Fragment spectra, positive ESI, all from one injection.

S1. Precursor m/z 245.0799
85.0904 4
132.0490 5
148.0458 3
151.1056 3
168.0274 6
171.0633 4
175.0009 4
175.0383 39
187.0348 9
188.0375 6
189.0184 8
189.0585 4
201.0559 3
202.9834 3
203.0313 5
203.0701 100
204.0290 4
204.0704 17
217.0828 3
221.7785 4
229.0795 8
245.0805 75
Ion formula C14H13O4+; adduct and structure open. This scan alone may not settle the call. Observed at 5.9 min.
Chance of each structure: Khellactone, CC1(C)Oc2ccc3ccc(=O)oc3c2C(O)C1O as [M+H-H2O]+ (0.27); (2-oxo-8-prop-2-enylchromen-7-yl) acetate, C=CCc1c(OC(C)=O)ccc2ccc(=O)oc12 as [M+H]+ (0.04); (5,8-dioxonaphthalen-2-yl) butanoate, CCCC(=O)Oc1ccc2c(c1)C(=O)C=CC2=O as [M+H]+ (0.03); Suberenone, COc1cc2oc(=O)ccc2cc1C=CC(C)=O as [M+H]+ (0.03); not listed (0.63)
Annotated peaks: 245.0805 = precursor; 203.0701 = C12H11O3+ (loss of C2H2O); 175.0383 = C10H7O3+ (loss of C4H6O)

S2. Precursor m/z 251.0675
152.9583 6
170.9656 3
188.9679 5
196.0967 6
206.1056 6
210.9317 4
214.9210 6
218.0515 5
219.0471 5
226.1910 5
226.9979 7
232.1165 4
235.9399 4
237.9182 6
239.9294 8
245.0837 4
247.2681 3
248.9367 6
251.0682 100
Ion formula C14H12NaO3+; adduct and structure open. Another ion of the same compound would help confirm this. Observed at 5.9 min.

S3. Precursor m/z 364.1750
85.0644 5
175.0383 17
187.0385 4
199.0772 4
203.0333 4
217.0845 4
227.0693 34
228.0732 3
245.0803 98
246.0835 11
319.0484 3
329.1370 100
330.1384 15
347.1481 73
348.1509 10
[M+NH4]+ of C19H22O6; a weak lead is CC(C)CC(=O)OC1C(O)c2c(ccc3ccc(=O)oc23)OC1(C)C or something close to it. Observed at 5.9 min.
Chance of each structure for C19H22O6 [M+NH4]+: CC(C)CC(=O)OC1C(O)c2c(ccc3ccc(=O)oc23)OC1(C)C (0.34); CC(C)CC(=O)OC1c2c(ccc3ccc(=O)oc23)OC(C)(C)C1O (0.08); CCC(C)C(=O)OC1C(O)c2c(ccc3ccc(=O)oc23)OC1(C)C (0.06); CCC(C)C(=O)OC1c2c(ccc3ccc(=O)oc23)OC(C)(C)C1O (0.03); not listed (0.49)
Annotated peaks: 347.1481 = C19H23O6+ (loss of NH3); 329.1370 = C19H21O5+ (loss of H2O + NH3); 245.0803 = C14H13O4+; 217.0845 = C13H13O3+; 187.0385 = C11H7O3+; 175.0383 = C10H7O3+; 85.0644 = C5H9O+

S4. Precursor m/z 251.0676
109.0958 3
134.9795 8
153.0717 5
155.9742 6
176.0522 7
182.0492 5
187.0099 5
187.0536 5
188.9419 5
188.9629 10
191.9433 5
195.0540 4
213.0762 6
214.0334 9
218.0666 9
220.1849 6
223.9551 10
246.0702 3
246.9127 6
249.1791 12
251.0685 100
Ion formula C14H12NaO3+; adduct and structure open. Another ion of the same compound would help confirm this. Observed at 5.9 min.

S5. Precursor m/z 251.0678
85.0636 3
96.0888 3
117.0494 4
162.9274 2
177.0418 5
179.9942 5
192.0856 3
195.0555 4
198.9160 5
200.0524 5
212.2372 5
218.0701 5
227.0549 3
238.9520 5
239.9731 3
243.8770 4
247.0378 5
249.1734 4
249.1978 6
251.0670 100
Ion formula C14H12NaO3+; adduct and structure open. Another ion of the same compound would help confirm this. Observed at 5.9 min.

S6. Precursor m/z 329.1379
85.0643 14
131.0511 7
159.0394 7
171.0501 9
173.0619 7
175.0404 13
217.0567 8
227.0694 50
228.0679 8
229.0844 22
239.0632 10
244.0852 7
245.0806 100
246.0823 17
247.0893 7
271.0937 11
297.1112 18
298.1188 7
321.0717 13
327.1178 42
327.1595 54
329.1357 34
Tentative composition C19H21O5+. This scan alone may not settle the call. Observed at 6.0 min.
Annotated peaks: 329.1357 = precursor; 297.1112 = C18H17O4+ (loss of CH4O); 271.0937 = C16H15O4+ (loss of C3H6O); 245.0806 = C14H13O4+ (loss of C5H8O); 229.0844 = C14H13O3+; 227.0694 = C14H11O3+; 175.0404 = C10H7O3+; 85.0643 = C5H9O+

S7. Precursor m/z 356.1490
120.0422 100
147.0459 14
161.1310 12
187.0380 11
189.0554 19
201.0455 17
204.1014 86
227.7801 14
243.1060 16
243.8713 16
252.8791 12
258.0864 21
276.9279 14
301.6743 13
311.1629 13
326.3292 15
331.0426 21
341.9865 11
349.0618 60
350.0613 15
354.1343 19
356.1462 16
Tentative composition C20H22NO5+. Observed at 6.0 min.

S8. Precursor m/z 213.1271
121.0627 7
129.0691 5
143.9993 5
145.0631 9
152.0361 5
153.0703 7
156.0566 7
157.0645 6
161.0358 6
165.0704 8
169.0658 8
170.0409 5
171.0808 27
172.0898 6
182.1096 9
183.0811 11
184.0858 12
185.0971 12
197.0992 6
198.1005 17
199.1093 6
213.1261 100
Tentative composition C15H17O+. Observed at 6.0 min.

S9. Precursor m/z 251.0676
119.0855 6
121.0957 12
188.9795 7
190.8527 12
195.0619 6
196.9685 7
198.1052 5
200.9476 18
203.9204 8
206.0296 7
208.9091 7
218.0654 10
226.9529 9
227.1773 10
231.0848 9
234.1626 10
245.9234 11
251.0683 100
Ion formula C14H12NaO3+; adduct and structure open. Another ion of the same compound would help confirm this. Observed at 6.0 min.

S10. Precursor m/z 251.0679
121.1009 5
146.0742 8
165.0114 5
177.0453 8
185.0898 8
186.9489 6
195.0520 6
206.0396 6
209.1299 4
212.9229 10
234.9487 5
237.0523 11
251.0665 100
Ion formula C14H12NaO3+; adduct and structure open. Another ion of the same compound would help confirm this. Observed at 6.0 min.

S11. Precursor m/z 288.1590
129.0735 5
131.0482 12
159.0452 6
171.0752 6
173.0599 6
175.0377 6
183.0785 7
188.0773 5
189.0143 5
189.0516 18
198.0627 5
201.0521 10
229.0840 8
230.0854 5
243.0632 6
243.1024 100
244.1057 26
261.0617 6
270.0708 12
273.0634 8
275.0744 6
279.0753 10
Ion formula C17H22NO3+; adduct and structure open. This scan alone may not settle the call. Observed at 6.1 min.
Annotated peaks: 243.1024 = C15H15O3+ (loss of C2H7N); 229.0840 = C14H13O3+ (loss of C3H9N); 183.0785 = C13H11O+; 175.0377 = C10H7O3+; 173.0599 = C11H9O2+; 159.0452 = C10H7O2+; 131.0482 = C9H7O+

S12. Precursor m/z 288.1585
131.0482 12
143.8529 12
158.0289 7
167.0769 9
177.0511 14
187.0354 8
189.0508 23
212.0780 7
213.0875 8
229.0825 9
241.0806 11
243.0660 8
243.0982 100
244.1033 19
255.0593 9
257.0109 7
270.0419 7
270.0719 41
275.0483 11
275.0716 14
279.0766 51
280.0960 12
Ion formula C17H22NO3+; adduct and structure open. This scan alone may not settle the call. Some main peaks are unassigned, so the spectrum may be mixed. Observed at 6.1 min.

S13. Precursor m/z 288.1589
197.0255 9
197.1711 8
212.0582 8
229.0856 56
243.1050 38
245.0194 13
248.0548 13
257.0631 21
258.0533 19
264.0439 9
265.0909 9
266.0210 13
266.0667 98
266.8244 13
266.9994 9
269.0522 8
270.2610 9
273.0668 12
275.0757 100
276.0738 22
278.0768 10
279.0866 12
Ion formula C17H22NO3+; adduct and structure open. This scan alone may not settle the call. Some main peaks are unassigned, so the spectrum may be mixed. Observed at 6.1 min.

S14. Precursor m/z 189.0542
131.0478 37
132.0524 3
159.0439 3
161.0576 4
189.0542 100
Likely formula C11H8O3 ([M+H]+, ion C11H9O3+). This scan alone may not settle the call. Observed at 6.3 min.
Annotated peaks: 189.0542 = precursor; 159.0439 = C10H7O2+ (loss of CH2O); 131.0478 = C9H7O+ (loss of C2H2O2)

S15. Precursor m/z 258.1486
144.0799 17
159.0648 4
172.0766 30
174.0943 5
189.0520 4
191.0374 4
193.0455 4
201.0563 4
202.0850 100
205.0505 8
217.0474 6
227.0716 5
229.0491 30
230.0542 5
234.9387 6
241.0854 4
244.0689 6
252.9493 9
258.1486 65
Tentative composition C16H20NO2+. This scan alone may not settle the call. Observed at 6.3 min.
Annotated peaks: 258.1486 = precursor; 202.0850 = C12H12NO2+ (loss of C4H8); 172.0766 = C11H10NO+ (loss of C5H10O); 144.0799 = C10H10N+

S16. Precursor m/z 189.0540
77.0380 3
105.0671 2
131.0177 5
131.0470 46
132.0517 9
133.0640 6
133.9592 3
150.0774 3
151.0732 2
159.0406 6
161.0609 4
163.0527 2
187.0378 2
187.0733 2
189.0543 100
Ion formula C11H9O3+; adduct and structure open. This scan alone may not settle the call. Observed at 6.3 min.

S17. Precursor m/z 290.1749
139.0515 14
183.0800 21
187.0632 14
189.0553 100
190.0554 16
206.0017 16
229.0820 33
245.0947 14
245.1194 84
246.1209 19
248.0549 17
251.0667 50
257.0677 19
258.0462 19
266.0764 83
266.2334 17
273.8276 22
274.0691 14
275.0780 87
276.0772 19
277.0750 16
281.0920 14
Tentative composition C17H24NO3+. Some main peaks are unassigned, so the spectrum may be mixed. Observed at 6.3 min.

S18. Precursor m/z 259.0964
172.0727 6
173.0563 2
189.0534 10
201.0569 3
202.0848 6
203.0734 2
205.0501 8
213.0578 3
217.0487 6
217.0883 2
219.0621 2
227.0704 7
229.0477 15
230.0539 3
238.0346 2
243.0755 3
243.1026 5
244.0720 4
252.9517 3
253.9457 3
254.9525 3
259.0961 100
Ion formula C15H15O4+; adduct and structure open. Observed at 6.3 min.

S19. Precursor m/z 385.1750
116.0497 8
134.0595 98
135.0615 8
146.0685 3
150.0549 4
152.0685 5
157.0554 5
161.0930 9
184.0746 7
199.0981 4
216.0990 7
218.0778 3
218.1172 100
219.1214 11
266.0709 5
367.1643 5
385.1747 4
Likely formula C21H24N2O5 ([M+H]+, ion C21H25N2O5+). Observed at 6.3 min.
Annotated peaks: 385.1747 = precursor; 367.1643 = C21H23N2O4+ (loss of H2O); 218.1172 = C13H16NO2+; 184.0746 = C12H10NO+; 161.0930 = C6H13N2O3+; 150.0549 = C8H8NO2+; 134.0595 = C8H8NO+; 116.0497 = C8H6N+

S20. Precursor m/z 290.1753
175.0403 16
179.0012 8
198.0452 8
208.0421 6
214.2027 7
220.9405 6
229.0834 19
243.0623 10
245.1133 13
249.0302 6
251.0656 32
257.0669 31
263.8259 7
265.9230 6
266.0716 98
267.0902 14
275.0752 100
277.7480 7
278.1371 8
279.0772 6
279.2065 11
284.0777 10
Ion formula C17H24NO3+; adduct and structure open. This scan alone may not settle the call. Some main peaks are unassigned, so the spectrum may be mixed. Observed at 6.4 min.

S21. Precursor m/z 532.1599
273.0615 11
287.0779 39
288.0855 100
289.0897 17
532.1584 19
Tentative composition C29H26NO9+. Observed at 6.4 min.
Annotated peaks: 532.1584 = precursor; 288.0855 = C15H14NO5+; 273.0615 = C11H13O8+

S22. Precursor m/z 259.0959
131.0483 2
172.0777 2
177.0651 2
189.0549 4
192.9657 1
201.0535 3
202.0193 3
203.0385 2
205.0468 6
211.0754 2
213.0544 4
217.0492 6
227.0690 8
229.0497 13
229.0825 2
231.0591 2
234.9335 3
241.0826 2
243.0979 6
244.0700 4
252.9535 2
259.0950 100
Ion formula C15H15O4+; adduct and structure open. Observed at 6.4 min.

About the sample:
Organism: Citrus sinensis
Mass spectrometer: maXis 4G
Preparation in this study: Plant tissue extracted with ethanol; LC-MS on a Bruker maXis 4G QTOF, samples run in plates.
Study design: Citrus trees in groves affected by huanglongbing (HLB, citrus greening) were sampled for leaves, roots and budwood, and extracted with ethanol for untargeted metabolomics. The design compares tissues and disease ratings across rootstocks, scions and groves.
This injection: genotype: rootstock: 897 (Cleo x Flying Dragon Trifoliate); strain: Ruby Red; material: Roots; health: Sick; hlb disease rating: 4.5
Dataset: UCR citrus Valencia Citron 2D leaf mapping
